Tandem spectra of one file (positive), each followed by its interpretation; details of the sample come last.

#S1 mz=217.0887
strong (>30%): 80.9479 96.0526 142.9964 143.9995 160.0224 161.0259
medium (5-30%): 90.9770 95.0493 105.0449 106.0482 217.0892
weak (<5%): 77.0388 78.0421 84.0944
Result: Neutral losses: C4H8 to 161.0259. Low-mass fragments fit 95.0493 C6H7O+. Retention time: 1.4 min. Energy setting: 30.

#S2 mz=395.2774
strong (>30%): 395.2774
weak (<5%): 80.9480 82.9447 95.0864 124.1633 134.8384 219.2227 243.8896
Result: Ion formula C21H40NaO5+; adduct and structure open. Another ion of the same compound would help confirm this. Retention time: 1.4 min. Energy setting: 30.

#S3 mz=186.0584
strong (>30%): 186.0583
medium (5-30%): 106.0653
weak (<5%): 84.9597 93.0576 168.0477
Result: Ion formula probably C8H12NO2S+. The call may need more than this one scan. Estimated probability 0.82. Retention time: 1.4 min. Energy setting: 30.
Assigned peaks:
93.0576 = C6H7N+•
106.0653 = C7H8N+ (CH4O2S lost)
168.0477 = C8H10NOS+ (H2O lost)
186.0583 = C8H12NO2S+ precursor

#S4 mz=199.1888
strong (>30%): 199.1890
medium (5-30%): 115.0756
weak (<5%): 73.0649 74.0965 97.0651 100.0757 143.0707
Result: Low-mass fragments fit 74.0965 C4H12N+. Retention time: 1.5 min. Energy setting: 30.

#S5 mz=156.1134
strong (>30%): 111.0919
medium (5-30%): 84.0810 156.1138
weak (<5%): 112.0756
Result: Ion C7H14N3O+, likely [M+H]+ of C7H13N3O; structure open. Class: Carboxylic acids and derivatives. Estimated probability 0.71. Retention time: 1.5 min. Energy setting: 30.
Assigned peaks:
84.0810 = C5H10N+ (C2H4N2O lost)
111.0919 = C6H11N2+ (CH3NO lost)
112.0756 = C6H10NO+ (CH4N2 lost)
156.1138 = C7H14N3O+ precursor

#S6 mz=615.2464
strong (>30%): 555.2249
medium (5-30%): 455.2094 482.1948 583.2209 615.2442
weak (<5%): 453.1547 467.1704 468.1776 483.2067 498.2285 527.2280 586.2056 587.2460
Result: Ion C33H35N4O8+, likely [M+H]+ of C33H34N4O8; structure open. Estimated probability 0.79. Retention time: 1.5 min. Energy setting: 30.
Assigned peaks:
455.2094 = C27H27N4O3+
555.2249 = C31H31N4O6+ (C2H4O2 lost)
583.2209 = C32H31N4O7+ (CH4O lost)
615.2442 = C33H35N4O8+ precursor

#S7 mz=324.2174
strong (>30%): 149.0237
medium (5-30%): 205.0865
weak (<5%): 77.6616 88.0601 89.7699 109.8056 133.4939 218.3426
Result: Ion formula C18H30NO4+; adduct and structure open. Estimated probability 0.92. Retention time: 1.5 min. Energy setting: 30.
Assigned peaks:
149.0237 = C8H5O3+
Structure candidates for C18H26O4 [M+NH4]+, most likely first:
Dipentyl phthalate, CCCCCOC(=O)c1ccccc1C(=O)OCCCCC (10%)
not listed (90%)

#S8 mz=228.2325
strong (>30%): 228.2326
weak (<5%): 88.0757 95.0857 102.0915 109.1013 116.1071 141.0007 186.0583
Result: Tentatively Tetradecanamide, CCCCCCCCCCCCCC(N)=O or a related isomer (C14H29NO, [M+H]+). Class: Fatty Acyls. Estimated probability 0.61. Retention time: 1.5 min. Energy setting: 30.
Assigned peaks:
88.0757 = C4H10NO+
95.0857 = C7H11+
102.0915 = C5H12NO+
109.1013 = C8H13+
116.1071 = C6H14NO+
228.2326 = C14H30NO+ precursor
Structure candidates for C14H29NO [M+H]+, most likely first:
Tetradecanamide, CCCCCCCCCCCCCC(N)=O (61%)
NN-Dimethyllauramide, CCCCCCCCCCCC(=O)N(C)C (4%)
not listed (35%)

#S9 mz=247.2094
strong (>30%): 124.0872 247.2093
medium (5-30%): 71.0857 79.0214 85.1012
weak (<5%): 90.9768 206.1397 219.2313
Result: Low-mass fragments fit 85.1012 C6H13+, 71.0857 C5H11+. Retention time: 1.5 min. Energy setting: 30.

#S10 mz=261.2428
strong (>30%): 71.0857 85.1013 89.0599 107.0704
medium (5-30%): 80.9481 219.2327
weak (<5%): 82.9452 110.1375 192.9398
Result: [M+H]+ of C15H32O3; probably 2-(2-undecoxyethoxy)ethanol, CCCCCCCCCCCOCCOCCO or a near isomer. Class: Organooxygen compounds. Estimated probability 0.70. Retention time: 1.5 min. Energy setting: 30.
Assigned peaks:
71.0857 = C5H11+
85.1013 = C6H13+
107.0704 = C4H11O3+
Structure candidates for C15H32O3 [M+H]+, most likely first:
2-(2-undecoxyethoxy)ethanol, CCCCCCCCCCCOCCOCCO (70%)
not listed (30%)

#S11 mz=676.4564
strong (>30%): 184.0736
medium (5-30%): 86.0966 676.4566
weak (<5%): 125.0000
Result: Ion formula probably C35H67NO9P+. Retention time: 1.6 min. Energy setting: 30.
Assigned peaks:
86.0966 = C5H12N+
184.0736 = C5H15NO4P+
676.4566 = C35H67NO9P+ precursor

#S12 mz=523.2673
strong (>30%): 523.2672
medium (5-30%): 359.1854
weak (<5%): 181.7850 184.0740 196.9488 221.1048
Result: Ion formula probably C29H40NaO7+. This scan alone may not settle the call. Estimated probability 0.75. Retention time: 1.6 min. Energy setting: 30.
Assigned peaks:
184.0740 = C9H12O4+•
359.1854 = C21H27O5+
523.2672 = C29H40NaO7+ precursor

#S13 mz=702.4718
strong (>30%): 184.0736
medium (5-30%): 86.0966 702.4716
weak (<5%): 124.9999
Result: Ion formula probably C37H69NO9P+. Retention time: 1.6 min. Energy setting: 30.
Assigned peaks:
86.0966 = C5H12N+
124.9999 = C2H6O4P+
184.0736 = C5H15NO4P+
702.4716 = C37H69NO9P+ precursor

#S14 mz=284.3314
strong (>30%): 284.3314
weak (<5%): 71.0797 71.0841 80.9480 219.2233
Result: Ion formula probably C19H42N+. Retention time: 1.6 min. Energy setting: 30.

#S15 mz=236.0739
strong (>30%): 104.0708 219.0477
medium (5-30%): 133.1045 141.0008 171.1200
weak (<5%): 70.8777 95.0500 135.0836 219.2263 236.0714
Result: Ion formula probably C12H14NO2S+. The call may need more than this one scan. Estimated probability 0.66. Retention time: 1.6 min. Energy setting: 30.
Assigned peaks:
141.0008 = C6H5O2S+ (C6H9N lost)
219.0477 = C12H11O2S+ (NH3 lost)

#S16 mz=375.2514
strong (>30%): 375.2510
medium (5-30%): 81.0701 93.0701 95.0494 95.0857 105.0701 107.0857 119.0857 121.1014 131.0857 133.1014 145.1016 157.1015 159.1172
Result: Ion C21H36NaO4+, likely [M+Na]+ of C21H36O4; structure open. Estimated probability 0.85. The spectrum may be mixed. Retention time: 1.7 min. Energy setting: 30.
Assigned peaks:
81.0701 = C6H9+
93.0701 = C7H9+
95.0494 = C6H7O+
95.0857 = C7H11+
105.0701 = C8H9+
107.0857 = C8H11+
119.0857 = C9H11+
121.1014 = C9H13+
131.0857 = C10H11+
133.1014 = C10H13+
145.1016 = C11H13+
157.1015 = C12H13+
159.1172 = C12H15+
375.2510 = C21H36NaO4+ precursor

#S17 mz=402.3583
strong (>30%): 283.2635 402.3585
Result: Ion formula probably C23H48NO4+. This scan alone may not settle the call. Estimated probability 0.74. Retention time: 1.7 min. Energy setting: 30.
Assigned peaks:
283.2635 = C18H35O2+
402.3585 = C23H48NO4+ precursor

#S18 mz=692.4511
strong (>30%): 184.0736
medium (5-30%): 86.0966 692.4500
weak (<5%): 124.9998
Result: Ion formula probably C35H67NO10P+. Retention time: 1.7 min. Energy setting: 30.
Assigned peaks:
86.0966 = C5H12N+
184.0736 = C5H15NO4P+
692.4500 = C35H67NO10P+ precursor

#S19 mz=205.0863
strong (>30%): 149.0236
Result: Ion formula C12H13O3+; adduct and structure open. May be an in-source fragment. Estimated probability 0.97. Retention time: 1.7 min. Energy setting: 30.
Assigned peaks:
149.0236 = C8H5O3+ (C4H8 lost)

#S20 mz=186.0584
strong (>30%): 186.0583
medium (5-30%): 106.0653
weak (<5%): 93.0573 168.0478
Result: Ion formula probably C8H12NO2S+. The call may need more than this one scan. Estimated probability 0.81. Retention time: 1.8 min. Energy setting: 30.
Assigned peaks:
93.0573 = C6H7N+•
106.0653 = C7H8N+ (CH4O2S lost)
168.0478 = C8H10NOS+ (H2O lost)
186.0583 = C8H12NO2S+ precursor

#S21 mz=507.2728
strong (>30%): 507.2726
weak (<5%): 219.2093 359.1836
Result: Ion formula C29H40NaO6+; adduct and structure open. Estimated probability 0.97. Retention time: 1.8 min. Energy setting: 30.
Assigned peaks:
359.1836 = C19H28NaO5+
507.2726 = C29H40NaO6+ precursor

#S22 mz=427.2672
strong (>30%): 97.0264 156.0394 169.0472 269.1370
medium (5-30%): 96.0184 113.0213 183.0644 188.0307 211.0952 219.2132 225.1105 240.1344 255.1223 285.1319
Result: Ion C21H40NaO7+, likely [M+Na]+ of C21H40O7; structure open. Estimated probability 0.72. Retention time: 1.8 min. Energy setting: 30.
Assigned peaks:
97.0264 = C3H6NaO2+
113.0213 = C3H6NaO3+
169.0472 = C6H10NaO4+
211.0952 = C9H16NaO4+
225.1105 = C10H18NaO4+
269.1370 = C12H22NaO5+
285.1319 = C12H22NaO6+

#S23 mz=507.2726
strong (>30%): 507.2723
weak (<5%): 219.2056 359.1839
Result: Ion formula C29H40NaO6+; adduct and structure open. Estimated probability 0.97. Retention time: 1.8 min. Energy setting: 30.
Assigned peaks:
359.1839 = C19H28NaO5+
507.2723 = C29H40NaO6+ precursor

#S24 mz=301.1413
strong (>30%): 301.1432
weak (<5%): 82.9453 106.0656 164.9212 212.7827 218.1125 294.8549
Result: Ion formula C16H22NaO4+; adduct and structure open. This scan alone may not settle the call. Retention time: 1.9 min. Energy setting: 30.

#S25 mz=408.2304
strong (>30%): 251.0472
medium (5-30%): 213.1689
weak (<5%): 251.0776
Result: [M+NH4]+ of C22H31O4P; probably Isodecyl diphenyl phosphate, CC(C)CCCCCCCOP(=O)(Oc1ccccc1)Oc1ccccc1 or a near isomer. Class: Organic phosphoric acids and derivatives. Estimated probability 0.72. Retention time: 1.9 min. Energy setting: 30.
Assigned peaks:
251.0472 = C12H12O4P+
Structure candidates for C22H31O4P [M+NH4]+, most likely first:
Isodecyl diphenyl phosphate, CC(C)CCCCCCCOP(=O)(Oc1ccccc1)Oc1ccccc1 (23%)
not listed (77%)

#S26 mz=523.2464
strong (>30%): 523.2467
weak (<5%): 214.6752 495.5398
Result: Ion formula C29H40KO6+; adduct and structure open. Another ion of the same compound would help confirm this. Retention time: 1.9 min. Energy setting: 30.

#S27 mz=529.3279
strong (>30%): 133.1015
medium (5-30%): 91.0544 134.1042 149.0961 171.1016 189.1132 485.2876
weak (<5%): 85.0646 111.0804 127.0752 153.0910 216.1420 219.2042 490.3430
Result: Low-mass fragments fit 171.1016 C9H15O3+, 149.0961 C10H13O+, 133.1015 C10H13+, 91.0544 C7H7+. Retention time: 1.9 min. Energy setting: 30.

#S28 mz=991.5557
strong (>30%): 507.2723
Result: Tentatively CCCc1ccc(C2OC(C(O)CO)C3OC(c4ccc(CCC)cc4)OC(CCC)C3O2)cc1 or a related isomer (C29H40O6, [2M+Na]+). Another ion of the same compound would help confirm this. Estimated probability 0.68. Retention time: 1.9 min. Energy setting: 30.
Assigned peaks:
507.2723 = C29H40NaO6+

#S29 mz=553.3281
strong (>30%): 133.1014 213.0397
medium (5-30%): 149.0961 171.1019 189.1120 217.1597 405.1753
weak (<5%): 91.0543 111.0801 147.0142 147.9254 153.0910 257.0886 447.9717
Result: Low-mass fragments fit 171.1019 C9H15O3+, 149.0961 C10H13O+, 133.1014 C10H13+. Retention time: 1.9 min. Energy setting: 30.

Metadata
Source: Arabidopsis thaliana
MS platform: Thermo Q Exactive HF hybrid Orbitrap
Method: lipidomics, CSH C18, positive mode
Material: plant tissue
Title: Arabidopsis Nit1 knockout metabolomics
